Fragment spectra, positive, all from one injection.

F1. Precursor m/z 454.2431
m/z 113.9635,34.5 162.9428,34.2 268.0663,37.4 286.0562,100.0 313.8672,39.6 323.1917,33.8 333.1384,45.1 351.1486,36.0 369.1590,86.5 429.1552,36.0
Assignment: No confident formula. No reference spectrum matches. RT = 393 s

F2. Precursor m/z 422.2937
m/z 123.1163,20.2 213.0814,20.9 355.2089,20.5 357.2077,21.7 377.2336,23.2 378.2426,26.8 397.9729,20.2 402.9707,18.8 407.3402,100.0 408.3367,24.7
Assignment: Mass differences fit C2H7N to 377.2336. By mass alone: 123.1163 C9H15+. No confident formula. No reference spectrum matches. RT = 397 s

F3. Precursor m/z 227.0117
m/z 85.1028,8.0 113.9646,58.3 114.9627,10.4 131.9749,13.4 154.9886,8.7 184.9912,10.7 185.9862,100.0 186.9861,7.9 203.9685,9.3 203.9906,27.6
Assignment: Ranked ion formulas (unconfirmed): C8H7N2O4S+, score 0.44. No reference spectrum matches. RT = 401 s

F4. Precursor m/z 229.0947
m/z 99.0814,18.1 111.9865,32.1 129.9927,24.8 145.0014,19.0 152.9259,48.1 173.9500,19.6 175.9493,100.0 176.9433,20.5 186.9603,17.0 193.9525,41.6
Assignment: By mass alone: 99.0814 C6H11O+. No confident formula. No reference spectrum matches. RT = 405 s

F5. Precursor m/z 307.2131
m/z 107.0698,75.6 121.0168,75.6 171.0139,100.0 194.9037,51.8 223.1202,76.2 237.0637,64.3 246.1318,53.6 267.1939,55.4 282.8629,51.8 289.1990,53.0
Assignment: By mass alone: 107.0698 C4H11O3+. No confident formula. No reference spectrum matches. RT = 406 s

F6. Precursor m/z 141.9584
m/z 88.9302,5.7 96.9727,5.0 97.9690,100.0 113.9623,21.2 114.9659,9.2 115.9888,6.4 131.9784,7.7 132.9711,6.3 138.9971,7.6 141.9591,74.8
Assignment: Reads as inorganic or metal-containing ion. Confidence 0.80. RT = 408 s

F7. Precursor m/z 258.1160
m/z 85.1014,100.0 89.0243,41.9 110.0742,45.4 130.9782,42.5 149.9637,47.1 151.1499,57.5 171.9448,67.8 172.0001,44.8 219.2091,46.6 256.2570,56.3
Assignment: By mass alone: 85.1014 C6H13+. No confident formula. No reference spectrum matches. RT = 410 s

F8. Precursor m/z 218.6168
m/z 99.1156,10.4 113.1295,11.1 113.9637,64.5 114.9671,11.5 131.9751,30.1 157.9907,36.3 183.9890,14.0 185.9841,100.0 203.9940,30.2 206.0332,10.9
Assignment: Reads as inorganic or metal-containing ion. This scan alone may not settle the call. Confidence 0.78. RT = 414 s

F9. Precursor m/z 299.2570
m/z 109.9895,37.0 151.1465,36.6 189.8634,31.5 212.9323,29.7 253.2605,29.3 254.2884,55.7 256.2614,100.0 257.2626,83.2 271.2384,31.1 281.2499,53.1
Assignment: Tentative composition C18H35O3+. This scan alone may not settle the call. Some main peaks are unassigned, so the spectrum may be mixed. RT = 422 s

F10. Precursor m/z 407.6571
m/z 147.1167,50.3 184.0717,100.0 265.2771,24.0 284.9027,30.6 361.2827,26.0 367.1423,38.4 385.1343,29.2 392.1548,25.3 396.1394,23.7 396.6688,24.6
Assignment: By mass alone: 147.1167 C11H15+. No confident formula. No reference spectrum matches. RT = 441 s

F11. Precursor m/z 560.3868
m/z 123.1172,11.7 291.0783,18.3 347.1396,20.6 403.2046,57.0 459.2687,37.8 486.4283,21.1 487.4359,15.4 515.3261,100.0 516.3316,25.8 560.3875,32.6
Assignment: Mass differences fit C2H7N to 515.3261. By mass alone: 123.1172 C9H15+. No confident formula. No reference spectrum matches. RT = 481 s

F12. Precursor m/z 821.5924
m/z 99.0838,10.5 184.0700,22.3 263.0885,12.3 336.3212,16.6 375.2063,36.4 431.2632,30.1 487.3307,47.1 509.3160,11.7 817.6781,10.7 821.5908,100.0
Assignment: No confident formula. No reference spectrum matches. RT = 504 s

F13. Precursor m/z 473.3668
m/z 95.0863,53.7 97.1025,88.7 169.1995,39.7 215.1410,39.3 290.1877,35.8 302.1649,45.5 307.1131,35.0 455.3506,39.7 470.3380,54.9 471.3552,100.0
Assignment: By mass alone: 95.0863 C7H11+. No confident formula. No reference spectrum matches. RT = 509 s

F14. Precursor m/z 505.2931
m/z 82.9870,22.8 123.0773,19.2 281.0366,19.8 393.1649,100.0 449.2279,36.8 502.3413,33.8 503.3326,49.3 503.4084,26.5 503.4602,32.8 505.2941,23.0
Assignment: Mass differences fit C4H8 to 449.2279. No confident formula. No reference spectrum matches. RT = 514 s

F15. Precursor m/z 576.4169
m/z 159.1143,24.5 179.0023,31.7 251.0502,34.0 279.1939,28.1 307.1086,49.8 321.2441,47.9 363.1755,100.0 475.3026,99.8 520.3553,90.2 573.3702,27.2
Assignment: Mass differences fit C4H8 to 520.3553. No confident formula. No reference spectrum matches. RT = 528 s

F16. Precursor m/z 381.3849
m/z 95.0859,4.1 [C7H11+] 111.1166,20.3 [C8H15+] 151.1453,8.1 153.1674,8.4 338.3546,4.2 340.3564,100.0 [C22H46NO+] 341.3559,31.3 345.3509,5.4 379.3688,4.5 381.3795,8.9 [C24H49N2O+ (precursor)]
Assignment: Tentative composition C24H49N2O+. Confidence 0.57. RT = 533 s

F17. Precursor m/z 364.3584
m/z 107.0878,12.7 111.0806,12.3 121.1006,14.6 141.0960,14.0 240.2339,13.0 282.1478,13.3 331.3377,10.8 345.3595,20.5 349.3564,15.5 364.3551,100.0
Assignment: By mass alone: 121.1006 C9H13+. No confident formula. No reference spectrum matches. RT = 536 s

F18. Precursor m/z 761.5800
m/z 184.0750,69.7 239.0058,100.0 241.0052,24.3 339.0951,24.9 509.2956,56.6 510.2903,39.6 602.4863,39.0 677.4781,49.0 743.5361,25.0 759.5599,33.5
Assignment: Tentative composition C41H82N2O8P+. RT = 537 s

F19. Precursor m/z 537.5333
m/z 196.9983,3.1 279.2002,3.1 281.2971,19.3 282.2780,100.0 [C18H36NO+] 283.2831,18.4 284.2841,3.3 299.3053,21.1 [C18H39N2O+] 300.3032,8.2 535.3915,5.8 537.5347,54.3 [C34H69N2O2+ (precursor)]
Assignment: Likely formula C34H68N2O2 ([M+H]+, ion C34H69N2O2+). This scan alone may not settle the call. Confidence 0.71. RT = 538 s.
Ranked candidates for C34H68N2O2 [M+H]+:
- N-[2-(hexadecanoylamino)ethyl]hexadecanamide, CCCCCCCCCCCCCCCC(=O)NCCNC(=O)CCCCCCCCCCCCCCC: 0.15
- 2-hexyl-N-[2-(2-hexyldecanoylamino)ethyl]decanamide, CCCCCCCCC(CCCCCC)C(=O)NCCNC(=O)C(CCCCCC)CCCCCCCC: 0.04
- not listed: 0.81

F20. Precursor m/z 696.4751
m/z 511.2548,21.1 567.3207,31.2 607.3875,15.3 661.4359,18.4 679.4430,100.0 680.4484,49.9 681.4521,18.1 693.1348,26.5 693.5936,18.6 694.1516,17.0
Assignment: Tentative composition C42H67NO5P+. Another ion of the same compound would help confirm this. RT = 538 s

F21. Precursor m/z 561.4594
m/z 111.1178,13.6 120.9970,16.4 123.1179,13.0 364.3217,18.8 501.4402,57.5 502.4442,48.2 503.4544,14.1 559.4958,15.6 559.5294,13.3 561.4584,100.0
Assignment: By mass alone: 123.1179 C9H15+, 111.1178 C8H15+. No confident formula. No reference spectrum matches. RT = 556 s

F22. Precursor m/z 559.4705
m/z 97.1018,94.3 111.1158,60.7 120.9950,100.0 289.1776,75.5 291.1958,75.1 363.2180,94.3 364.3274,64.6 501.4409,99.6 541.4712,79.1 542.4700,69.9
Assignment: Tentative composition C36H63O4+. This scan alone may not settle the call. Some main peaks are unassigned, so the spectrum may be mixed. RT = 559 s

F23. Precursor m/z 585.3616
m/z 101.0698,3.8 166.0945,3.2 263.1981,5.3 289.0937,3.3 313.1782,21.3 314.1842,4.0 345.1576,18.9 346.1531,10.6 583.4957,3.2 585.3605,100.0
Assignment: By mass alone: 101.0698 C4H9N2O+. No confident formula. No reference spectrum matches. RT = 560 s

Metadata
Species: Homo sapiens
Instrument: maXis
Method: C18 reverse phase, ESI positive, maXis
Material: saliva
Dentition stage: Mixed
Clinical group: severe dental caries
Extract: methanol-water (4:1)
Title: Children Saliva
